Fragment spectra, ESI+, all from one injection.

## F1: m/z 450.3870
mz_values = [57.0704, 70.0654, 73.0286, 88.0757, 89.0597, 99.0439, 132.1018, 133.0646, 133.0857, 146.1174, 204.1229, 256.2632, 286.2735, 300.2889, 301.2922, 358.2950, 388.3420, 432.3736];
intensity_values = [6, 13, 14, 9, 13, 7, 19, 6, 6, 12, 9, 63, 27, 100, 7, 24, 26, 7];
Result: Fragments with one fitting formula: 89.0597 C4H9O2+, 88.0757 C4H10NO+, 73.0286 C3H5O2+, 70.0654 C4H8N+, 57.0704 C4H9+. Retention time: 4.6 min.

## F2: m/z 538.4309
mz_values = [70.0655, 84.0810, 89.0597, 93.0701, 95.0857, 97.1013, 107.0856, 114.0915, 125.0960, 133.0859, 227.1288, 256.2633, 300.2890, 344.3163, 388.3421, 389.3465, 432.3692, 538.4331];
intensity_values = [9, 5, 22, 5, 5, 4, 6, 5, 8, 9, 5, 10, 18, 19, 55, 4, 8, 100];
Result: [M+H]+ of C28H59NO8; a weak lead is CCCCCCCCCCCCN(CCOCCOCCOCCO)CCOCCOCCOCCO or something close to it. A better scan would help confirm this. Estimated probability 0.69. Retention time: 4.6 min.
Peak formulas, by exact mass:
- 70.0655 C4H8N+
- 84.0810 C5H10N+
- 93.0701 C7H9+
- 95.0857 C7H11+
- 97.1013 C7H13+
- 107.0856 C8H11+
- 114.0915 C6H12NO+
- 125.0960 C8H13O+
- 227.1288 C12H19O4+
- 256.2633 C16H34NO+
- 300.2890 C18H38NO2+
- 344.3163 C20H42NO3+
- 388.3421 C22H46NO4+
- 432.3692 C24H50NO5+
- 538.4331 precursor
Chance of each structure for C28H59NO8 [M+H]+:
- CCCCCCCCCCCCN(CCOCCOCCOCCO)CCOCCOCCOCCO (0.69)
- something else (0.31)

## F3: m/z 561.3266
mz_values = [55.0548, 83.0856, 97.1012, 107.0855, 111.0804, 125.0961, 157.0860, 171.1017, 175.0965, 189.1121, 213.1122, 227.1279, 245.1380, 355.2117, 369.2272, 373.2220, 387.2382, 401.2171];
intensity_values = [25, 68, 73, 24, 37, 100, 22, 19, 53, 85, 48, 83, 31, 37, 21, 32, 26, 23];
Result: Ion formula probably C28H49O11+. Retention time: 4.6 min.
Peak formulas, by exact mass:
- 55.0548 C4H7+
- 83.0856 C6H11+
- 97.1012 C7H13+
- 107.0855 C8H11+
- 111.0804 C7H11O+
- 125.0961 C8H13O+
- 157.0860 C8H13O3+
- 171.1017 C9H15O3+
- 175.0965 C8H15O4+
- 189.1121 C9H17O4+
- 213.1122 C11H17O4+
- 227.1279 C12H19O4+
- 245.1380 C12H21O5+
- 355.2117 C19H31O6+
- 369.2272 C20H33O6+
- 373.2220 C19H33O7+
- 387.2382 C20H35O7+
- 401.2171 C20H33O8+

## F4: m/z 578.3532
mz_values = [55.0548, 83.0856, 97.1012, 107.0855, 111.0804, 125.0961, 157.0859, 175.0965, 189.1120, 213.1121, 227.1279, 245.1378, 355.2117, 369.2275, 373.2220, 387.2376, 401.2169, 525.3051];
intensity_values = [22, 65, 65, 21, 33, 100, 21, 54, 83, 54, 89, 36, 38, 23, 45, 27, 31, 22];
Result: Ion formula probably C28H52NO11+. Retention time: 4.6 min.
Peak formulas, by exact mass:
- 55.0548 C4H7+
- 83.0856 C6H11+
- 97.1012 C7H13+
- 107.0855 C8H11+
- 111.0804 C7H11O+
- 125.0961 C8H13O+
- 157.0859 C8H13O3+
- 175.0965 C8H15O4+
- 189.1120 C9H17O4+
- 213.1121 C11H17O4+
- 227.1279 C12H19O4+
- 245.1378 C12H21O5+
- 355.2117 C19H31O6+
- 369.2275 C20H33O6+
- 373.2220 C19H33O7+
- 387.2376 C20H35O7+
- 401.2169 C20H33O8+
- 525.3051 C28H45O9+ (2 H2O + NH3 lost)

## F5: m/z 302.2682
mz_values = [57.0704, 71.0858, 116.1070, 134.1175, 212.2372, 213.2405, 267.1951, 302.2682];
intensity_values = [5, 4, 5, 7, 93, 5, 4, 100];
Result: Likely formula C17H35NO3 ([M+H]+, ion C17H36NO3+). Estimated probability 0.79. Retention time: 4.6 min.
Peak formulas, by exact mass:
- 57.0704 C4H9+
- 71.0858 C5H11+
- 116.1070 C6H14NO+
- 134.1175 C6H16NO2+
- 212.2372 C14H30N+ (C3H6O3 lost)
- 302.2682 precursor

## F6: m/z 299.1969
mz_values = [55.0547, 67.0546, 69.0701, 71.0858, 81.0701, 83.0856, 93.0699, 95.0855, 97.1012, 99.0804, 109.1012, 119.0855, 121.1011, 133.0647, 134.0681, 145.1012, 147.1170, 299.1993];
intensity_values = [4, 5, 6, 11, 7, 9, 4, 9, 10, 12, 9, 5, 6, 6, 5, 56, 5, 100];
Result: Ion formula probably C18H28NaO2+. This ion alone may not settle the call. Estimated probability 0.66. Retention time: 4.6 min.
Peak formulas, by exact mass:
- 55.0547 C4H7+
- 67.0546 C5H7+
- 69.0701 C5H9+
- 71.0858 C5H11+
- 81.0701 C6H9+
- 83.0856 C6H11+
- 93.0699 C7H9+
- 95.0855 C7H11+
- 97.1012 C7H13+
- 99.0804 C6H11O+
- 109.1012 C8H13+
- 119.0855 C9H11+
- 121.1011 C9H13+
- 133.0647 C9H9O+
- 145.1012 C11H13+
- 147.1170 C11H15+
- 299.1993 precursor

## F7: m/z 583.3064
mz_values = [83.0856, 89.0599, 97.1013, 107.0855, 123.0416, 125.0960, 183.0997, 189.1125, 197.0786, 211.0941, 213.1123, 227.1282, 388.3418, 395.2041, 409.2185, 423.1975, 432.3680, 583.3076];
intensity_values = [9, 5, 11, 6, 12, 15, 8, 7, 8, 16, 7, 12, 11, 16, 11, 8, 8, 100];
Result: Fragments with one fitting formula: 107.0855 C8H11+, 97.1013 C7H13+, 89.0599 C4H9O2+, 83.0856 C6H11+. Retention time: 4.6 min.

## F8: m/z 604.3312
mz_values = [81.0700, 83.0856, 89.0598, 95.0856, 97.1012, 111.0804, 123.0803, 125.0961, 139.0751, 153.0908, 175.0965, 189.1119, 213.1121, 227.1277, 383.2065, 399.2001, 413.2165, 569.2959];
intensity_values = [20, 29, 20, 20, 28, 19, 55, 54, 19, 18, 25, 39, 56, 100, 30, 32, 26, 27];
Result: Neutral losses: H2O + NH3 to 569.2959. Fragments with one fitting formula: 97.1012 C7H13+, 95.0856 C7H11+, 89.0598 C4H9O2+, 83.0856 C6H11+, 81.0700 C6H9+. Ranked ion formulas (unconfirmed): C29H50NO12+ (score 0.41, explains 100%). Retention time: 4.6 min.

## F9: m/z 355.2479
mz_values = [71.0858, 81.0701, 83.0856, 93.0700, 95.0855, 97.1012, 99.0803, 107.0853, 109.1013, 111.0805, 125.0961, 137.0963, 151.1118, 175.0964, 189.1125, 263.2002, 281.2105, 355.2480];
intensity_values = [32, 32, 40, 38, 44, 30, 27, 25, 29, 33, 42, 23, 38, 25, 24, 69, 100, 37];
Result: Likely formula C20H34O5 ([M+H]+, ion C20H35O5+). Estimated probability 0.79. Retention time: 4.6 min.
Peak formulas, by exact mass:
- 71.0858 C5H11+
- 81.0701 C6H9+
- 83.0856 C6H11+
- 93.0700 C7H9+
- 95.0855 C7H11+
- 97.1012 C7H13+
- 99.0803 C6H11O+
- 107.0853 C8H11+
- 109.1013 C8H13+
- 111.0805 C7H11O+
- 125.0961 C8H13O+
- 137.0963 C9H13O+
- 151.1118 C10H15O+
- 175.0964 C8H15O4+
- 189.1125 C9H17O4+
- 263.2002 C17H27O2+ (C3H8O3 lost)
- 281.2105 C17H29O3+ (C3H6O2 lost)
- 355.2480 precursor

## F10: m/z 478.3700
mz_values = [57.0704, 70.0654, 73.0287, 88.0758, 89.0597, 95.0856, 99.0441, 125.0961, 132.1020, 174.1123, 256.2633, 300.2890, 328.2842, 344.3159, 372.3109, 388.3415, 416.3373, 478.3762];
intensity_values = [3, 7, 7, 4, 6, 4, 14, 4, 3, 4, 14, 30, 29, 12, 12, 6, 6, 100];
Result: Fragments with one fitting formula: 95.0856 C7H11+, 89.0597 C4H9O2+, 88.0758 C4H10NO+, 73.0287 C3H5O2+, 70.0654 C4H8N+, 57.0704 C4H9+. Retention time: 4.6 min.

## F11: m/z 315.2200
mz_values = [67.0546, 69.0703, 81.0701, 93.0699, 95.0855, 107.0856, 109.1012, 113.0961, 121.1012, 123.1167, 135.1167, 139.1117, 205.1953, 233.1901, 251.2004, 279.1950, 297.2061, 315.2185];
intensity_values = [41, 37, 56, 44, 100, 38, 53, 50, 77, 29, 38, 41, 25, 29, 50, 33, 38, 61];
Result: Fragments with one fitting formula: 135.1167 C10H15+, 123.1167 C9H15+, 121.1012 C9H13+, 109.1012 C8H13+, 107.0856 C8H11+, 95.0855 C7H11+, 93.0699 C7H9+, 81.0701 C6H9+, 69.0703 C5H9+, 67.0546 C5H7+. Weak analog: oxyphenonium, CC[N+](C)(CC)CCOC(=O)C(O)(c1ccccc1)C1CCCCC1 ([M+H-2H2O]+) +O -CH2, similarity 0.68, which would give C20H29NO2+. Retention time: 4.6 min.

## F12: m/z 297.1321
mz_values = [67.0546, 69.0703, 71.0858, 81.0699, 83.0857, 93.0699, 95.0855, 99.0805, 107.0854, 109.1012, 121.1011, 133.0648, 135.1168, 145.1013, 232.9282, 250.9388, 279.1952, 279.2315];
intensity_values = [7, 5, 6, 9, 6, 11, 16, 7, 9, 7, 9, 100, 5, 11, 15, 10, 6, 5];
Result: Likely formula C15H20O6 ([M+H]+, ion C15H21O6+). A better scan would help confirm this. Estimated probability 0.73. Retention time: 4.6 min.
Peak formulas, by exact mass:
- 67.0546 C5H7+
- 69.0703 C5H9+
- 71.0858 C5H11+
- 81.0699 C6H9+
- 83.0857 C6H11+
- 93.0699 C7H9+
- 95.0855 C7H11+
- 99.0805 C6H11O+
- 107.0854 C8H11+
- 109.1012 C8H13+
- 121.1011 C9H13+
- 133.0648 C9H9O+
- 135.1168 C10H15+
- 145.1013 C11H13+

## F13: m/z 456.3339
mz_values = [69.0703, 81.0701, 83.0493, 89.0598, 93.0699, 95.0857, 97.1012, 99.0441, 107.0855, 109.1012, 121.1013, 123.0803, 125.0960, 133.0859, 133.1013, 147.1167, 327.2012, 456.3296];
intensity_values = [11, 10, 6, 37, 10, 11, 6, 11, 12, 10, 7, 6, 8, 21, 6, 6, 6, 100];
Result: Fragments with one fitting formula: 147.1167 C11H15+, 133.1013 C10H13+, 121.1013 C9H13+, 109.1012 C8H13+, 107.0855 C8H11+, 97.1012 C7H13+, 95.0857 C7H11+, 93.0699 C7H9+, 89.0598 C4H9O2+, 81.0701 C6H9+, 69.0703 C5H9+. Ranked ion formulas (unconfirmed): C25H46NO6+ (score 0.25, explains 96%). Retention time: 4.6 min.

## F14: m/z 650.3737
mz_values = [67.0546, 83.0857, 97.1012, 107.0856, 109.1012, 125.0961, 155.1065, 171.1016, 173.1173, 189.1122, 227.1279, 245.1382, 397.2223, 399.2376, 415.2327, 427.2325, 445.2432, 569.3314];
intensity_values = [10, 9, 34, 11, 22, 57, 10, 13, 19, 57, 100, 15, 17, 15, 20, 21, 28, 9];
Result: Ion formula probably C31H56NO13+. Retention time: 4.6 min.
Peak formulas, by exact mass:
- 67.0546 C5H7+
- 83.0857 C6H11+
- 97.1012 C7H13+
- 107.0856 C8H11+
- 109.1012 C8H13+
- 125.0961 C8H13O+
- 155.1065 C9H15O2+
- 171.1016 C9H15O3+
- 173.1173 C9H17O3+
- 189.1122 C9H17O4+
- 227.1279 C12H19O4+
- 245.1382 C12H21O5+
- 397.2223 C21H33O7+
- 399.2376 C21H35O7+
- 415.2327 C21H35O8+
- 427.2325 C22H35O8+
- 445.2432 C22H37O9+
- 569.3314 C30H49O10+ (CH7NO3 lost)

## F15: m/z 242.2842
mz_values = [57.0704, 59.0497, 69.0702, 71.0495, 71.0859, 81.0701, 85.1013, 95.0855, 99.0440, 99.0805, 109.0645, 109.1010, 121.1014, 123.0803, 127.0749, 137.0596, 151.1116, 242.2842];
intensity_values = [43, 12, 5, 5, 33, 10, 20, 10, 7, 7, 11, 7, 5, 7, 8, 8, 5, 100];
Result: Composition C16H36N+; not identified further. Retention time: 4.6 min.

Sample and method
Species: Homo sapiens
Acquired on: Q Exactive
Sample: clinical group: healthy; material: anal region; extract: ethanol-water (9:1); method: C18 positive ESI, Q Exactive
Dataset: Amerindians UrbanizationGradient
Keywords: feces, urine, skin, urban
Repository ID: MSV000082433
